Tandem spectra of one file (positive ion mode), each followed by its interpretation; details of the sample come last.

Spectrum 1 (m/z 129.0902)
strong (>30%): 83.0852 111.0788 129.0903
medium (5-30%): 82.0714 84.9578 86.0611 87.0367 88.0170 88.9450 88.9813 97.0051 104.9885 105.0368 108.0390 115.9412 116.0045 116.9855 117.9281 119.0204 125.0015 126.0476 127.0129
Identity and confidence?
Losses from the precursor: H2O to 111.0788, CH2O2 to 83.0852. By mass alone: 83.0852 C6H11+. RT 2.5 min.

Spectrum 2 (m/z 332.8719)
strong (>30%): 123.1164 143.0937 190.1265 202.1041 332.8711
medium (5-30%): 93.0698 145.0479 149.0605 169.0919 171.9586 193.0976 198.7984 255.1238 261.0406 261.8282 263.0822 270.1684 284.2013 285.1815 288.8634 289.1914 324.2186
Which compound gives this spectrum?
By mass alone: 123.1164 C9H15+, 93.0698 C7H9+. RT 2.9 min.

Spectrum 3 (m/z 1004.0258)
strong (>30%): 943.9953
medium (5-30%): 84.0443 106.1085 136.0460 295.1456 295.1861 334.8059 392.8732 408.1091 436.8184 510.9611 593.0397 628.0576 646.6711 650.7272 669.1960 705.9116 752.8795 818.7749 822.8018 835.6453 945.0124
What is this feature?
By mass alone: 84.0443 C4H6NO+. RT 3.4 min.

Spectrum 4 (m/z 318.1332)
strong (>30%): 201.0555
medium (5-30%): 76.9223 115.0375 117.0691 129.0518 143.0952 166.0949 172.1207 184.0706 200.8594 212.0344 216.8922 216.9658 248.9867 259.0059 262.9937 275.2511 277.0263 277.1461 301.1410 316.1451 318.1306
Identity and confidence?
The ion is C17H20NO5+. A better scan would help confirm this. Much of the strong signal is not assigned to this ion. RT 4.3 min.

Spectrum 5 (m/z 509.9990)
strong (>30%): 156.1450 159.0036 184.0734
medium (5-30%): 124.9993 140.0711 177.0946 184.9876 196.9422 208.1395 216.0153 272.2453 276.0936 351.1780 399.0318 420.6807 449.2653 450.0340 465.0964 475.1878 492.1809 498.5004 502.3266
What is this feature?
Not annotated. RT 5.1 min.

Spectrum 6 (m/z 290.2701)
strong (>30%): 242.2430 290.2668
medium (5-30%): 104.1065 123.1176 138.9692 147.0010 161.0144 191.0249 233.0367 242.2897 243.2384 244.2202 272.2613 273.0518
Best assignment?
Best ion formula, uncertain: C16H36NO3+. A better scan would help confirm this. RT 5.5 min.

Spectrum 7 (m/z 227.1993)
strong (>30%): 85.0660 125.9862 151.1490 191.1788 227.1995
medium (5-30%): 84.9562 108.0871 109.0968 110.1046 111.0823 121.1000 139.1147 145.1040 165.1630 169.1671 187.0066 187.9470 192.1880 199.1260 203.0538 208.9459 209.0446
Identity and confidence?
Losses from the precursor: 2 H2O to 191.1788. By mass alone: 165.1630 C12H21+. RT 6.1 min.

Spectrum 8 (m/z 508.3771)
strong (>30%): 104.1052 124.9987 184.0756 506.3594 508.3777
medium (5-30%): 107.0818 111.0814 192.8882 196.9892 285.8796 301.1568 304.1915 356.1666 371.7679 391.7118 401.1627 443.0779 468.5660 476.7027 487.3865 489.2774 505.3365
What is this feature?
Best ion formula, uncertain: C26H55NO6P+. RT 7.9 min.

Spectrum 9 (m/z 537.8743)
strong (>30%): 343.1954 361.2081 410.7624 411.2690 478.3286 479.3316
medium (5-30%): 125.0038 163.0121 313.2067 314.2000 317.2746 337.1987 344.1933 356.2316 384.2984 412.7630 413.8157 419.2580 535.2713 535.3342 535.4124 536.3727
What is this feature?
Unknown. RT 9.3 min.

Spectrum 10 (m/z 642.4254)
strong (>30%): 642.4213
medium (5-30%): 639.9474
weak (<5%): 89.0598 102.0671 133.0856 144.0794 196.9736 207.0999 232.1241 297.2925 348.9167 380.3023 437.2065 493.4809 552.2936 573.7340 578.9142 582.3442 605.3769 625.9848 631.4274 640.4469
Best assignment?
By mass alone: 133.0856 C6H13O3+, 89.0598 C4H9O2+. Possible markers: 133.0856 (polyethylene glycol unit), 89.0598 (polyethylene glycol unit). RT 11.0 min.

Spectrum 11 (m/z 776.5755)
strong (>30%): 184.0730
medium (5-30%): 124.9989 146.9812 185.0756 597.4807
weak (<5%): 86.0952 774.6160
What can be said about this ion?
Best ion formula, uncertain: C42H83NO9P+. Class: Glycerophospholipids. Estimated probability 0.62. RT 11.7 min.
Peak formulas, by exact mass: 86.0952 C5H12N+; 124.9989 C2H6O4P+; 184.0730 C5H15NO4P+

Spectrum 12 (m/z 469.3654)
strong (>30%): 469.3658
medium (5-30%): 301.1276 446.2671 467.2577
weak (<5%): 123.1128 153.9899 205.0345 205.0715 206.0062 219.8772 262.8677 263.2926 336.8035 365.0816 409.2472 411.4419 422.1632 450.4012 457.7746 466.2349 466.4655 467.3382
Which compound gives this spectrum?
Best ion formula, uncertain: C29H50NaO3+. Another ion of the same compound would help confirm this. RT 12.6 min.

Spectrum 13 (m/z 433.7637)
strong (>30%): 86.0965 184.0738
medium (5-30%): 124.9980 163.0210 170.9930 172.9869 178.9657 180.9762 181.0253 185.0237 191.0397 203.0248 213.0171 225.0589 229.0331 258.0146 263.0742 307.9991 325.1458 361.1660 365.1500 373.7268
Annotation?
By mass alone: 86.0965 C5H12N+. RT 13.5 min.

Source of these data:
Source: Homo sapiens
Instrument: maXis 4G
Preparation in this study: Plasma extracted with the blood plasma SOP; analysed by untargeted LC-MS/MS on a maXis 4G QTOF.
Material: blood plasma
Clinical group: liver cirrhosis
Study: Nobel twin study blood plasma
Keywords: blood, serum, twins, NAFLD, Cirrhosis
